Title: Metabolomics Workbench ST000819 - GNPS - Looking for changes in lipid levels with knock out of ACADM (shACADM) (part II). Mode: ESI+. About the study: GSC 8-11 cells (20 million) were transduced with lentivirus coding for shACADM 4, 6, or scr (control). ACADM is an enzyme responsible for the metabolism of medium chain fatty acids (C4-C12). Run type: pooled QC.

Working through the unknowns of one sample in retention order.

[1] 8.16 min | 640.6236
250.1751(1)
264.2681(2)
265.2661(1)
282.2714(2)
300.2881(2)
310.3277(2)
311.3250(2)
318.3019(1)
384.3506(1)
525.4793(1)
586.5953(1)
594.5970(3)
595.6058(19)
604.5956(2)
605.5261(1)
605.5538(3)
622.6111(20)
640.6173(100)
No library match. Formula candidates: C40H82NO4+ (score 0.95, explains 50%). The first would be C40H81NO4 as [M+H]+. If C40H82NO4+: main product ions: 622.6111 C40H80NO3+, 595.6058 C39H79O3+, 586.5953 C40H76NO+, 318.3019 C18H40NO3+, 300.2881 C18H38NO2+, 264.2681 C18H34N+. Mass differences fit H2O to 622.6111.

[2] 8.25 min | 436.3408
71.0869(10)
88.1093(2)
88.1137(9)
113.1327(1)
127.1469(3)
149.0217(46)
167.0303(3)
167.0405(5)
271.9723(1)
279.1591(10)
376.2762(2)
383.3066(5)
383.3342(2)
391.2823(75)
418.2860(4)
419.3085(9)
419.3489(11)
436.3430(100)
Composition C26H46NO4+; not identified further. This scan alone may not settle the call.

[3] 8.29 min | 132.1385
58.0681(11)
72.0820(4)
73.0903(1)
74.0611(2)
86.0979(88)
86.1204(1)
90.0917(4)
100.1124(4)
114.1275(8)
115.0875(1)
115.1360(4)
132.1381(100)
Composition C7H18NO+; not identified further.

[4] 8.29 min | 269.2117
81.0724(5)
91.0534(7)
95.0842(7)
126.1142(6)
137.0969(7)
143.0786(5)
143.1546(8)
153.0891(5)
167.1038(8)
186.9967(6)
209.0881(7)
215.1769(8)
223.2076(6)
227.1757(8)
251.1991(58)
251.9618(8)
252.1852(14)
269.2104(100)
Best ion formula, uncertain: C16H29O3+.

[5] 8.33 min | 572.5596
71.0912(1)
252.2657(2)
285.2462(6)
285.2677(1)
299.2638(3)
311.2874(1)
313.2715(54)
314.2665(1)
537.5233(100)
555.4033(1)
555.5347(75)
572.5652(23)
Best ion formula, uncertain: C35H74NO4+.
Annotated peaks: 313.2715 = C19H37O3+; 537.5233 = C35H69O3+ (loss of H2O + NH3); 555.5347 = C35H71O4+ (loss of NH3); 572.5652 = C35H74NO4+ (precursor)

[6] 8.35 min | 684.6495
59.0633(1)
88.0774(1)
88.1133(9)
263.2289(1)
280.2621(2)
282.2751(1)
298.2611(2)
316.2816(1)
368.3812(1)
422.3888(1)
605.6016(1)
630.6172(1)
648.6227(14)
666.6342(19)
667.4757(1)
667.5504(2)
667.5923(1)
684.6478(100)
Best ion formula, uncertain: C42H86NO5+. This scan alone may not settle the call.

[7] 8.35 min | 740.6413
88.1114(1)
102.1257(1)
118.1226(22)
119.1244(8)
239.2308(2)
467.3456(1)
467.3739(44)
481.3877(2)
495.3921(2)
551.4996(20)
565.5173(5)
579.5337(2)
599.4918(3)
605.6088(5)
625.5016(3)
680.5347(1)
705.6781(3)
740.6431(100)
Best ion formula, uncertain: C44H86NO7+. Confidence 0.75.
Annotated peaks: 467.3739 = C28H51O5+; 481.3877 = C29H53O5+; 551.4996 = C35H67O4+; 565.5173 = C36H69O4+; 579.5337 = C37H71O4+; 599.4918 = C35H67O7+; 625.5016 = C37H69O7+; 740.6431 = C44H86NO7+ (precursor)

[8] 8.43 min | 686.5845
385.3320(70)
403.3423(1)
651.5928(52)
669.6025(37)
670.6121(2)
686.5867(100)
Composition C42H81KNO3+; not identified further. This ion alone may not settle the call.

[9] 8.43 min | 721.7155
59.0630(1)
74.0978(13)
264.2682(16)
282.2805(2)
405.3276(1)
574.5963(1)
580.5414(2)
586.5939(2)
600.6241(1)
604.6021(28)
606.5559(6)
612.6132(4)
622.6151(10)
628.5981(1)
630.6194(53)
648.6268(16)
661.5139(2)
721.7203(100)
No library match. Formula candidates: C46H93N2O3+ (score 0.11, explains 50%).

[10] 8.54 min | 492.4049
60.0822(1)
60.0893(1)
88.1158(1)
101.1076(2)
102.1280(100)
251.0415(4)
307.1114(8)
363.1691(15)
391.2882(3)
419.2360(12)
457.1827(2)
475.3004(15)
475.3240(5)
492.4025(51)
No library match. Formula candidates: C30H54NO4+ (score 0.09, explains 28%). By mass alone: 102.1280 C6H16N+.

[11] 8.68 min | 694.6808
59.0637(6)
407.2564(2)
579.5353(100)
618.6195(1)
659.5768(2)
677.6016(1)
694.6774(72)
Reads as inorganic or metal-containing ion. Confidence 0.80.

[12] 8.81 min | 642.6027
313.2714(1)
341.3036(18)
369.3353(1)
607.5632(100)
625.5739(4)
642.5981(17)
Best ion formula, uncertain: C39H80NO5+.
Annotated peaks: 341.3036 = C21H41O3+; 607.5632 = C39H75O4+ (loss of H2O + NH3); 642.5981 = C39H80NO5+ (precursor)

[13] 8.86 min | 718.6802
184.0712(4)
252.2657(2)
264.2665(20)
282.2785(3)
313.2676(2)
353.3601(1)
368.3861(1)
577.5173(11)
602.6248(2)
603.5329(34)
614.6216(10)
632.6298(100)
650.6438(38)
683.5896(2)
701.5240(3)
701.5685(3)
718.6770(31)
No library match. Formula candidates: C45H88N3O3+ (score 0.39, explains 73%).

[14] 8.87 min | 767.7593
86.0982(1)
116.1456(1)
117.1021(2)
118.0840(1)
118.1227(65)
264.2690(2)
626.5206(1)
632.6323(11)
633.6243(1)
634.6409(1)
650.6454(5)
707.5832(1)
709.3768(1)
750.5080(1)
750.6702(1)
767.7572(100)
Best ion formula, uncertain: C48H99N2O4+. This ion alone may not settle the call. Confidence 0.60.
Annotated peaks: 118.1227 = C6H16NO+; 650.6454 = C42H84NO3+; 767.7572 = C48H99N2O4+ (precursor)

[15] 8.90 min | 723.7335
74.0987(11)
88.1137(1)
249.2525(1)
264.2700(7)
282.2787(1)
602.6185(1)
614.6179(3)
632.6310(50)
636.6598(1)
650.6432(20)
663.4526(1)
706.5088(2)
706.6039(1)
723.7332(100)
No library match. Formula candidates: C46H95N2O3+ (score 0.15, explains 34%).
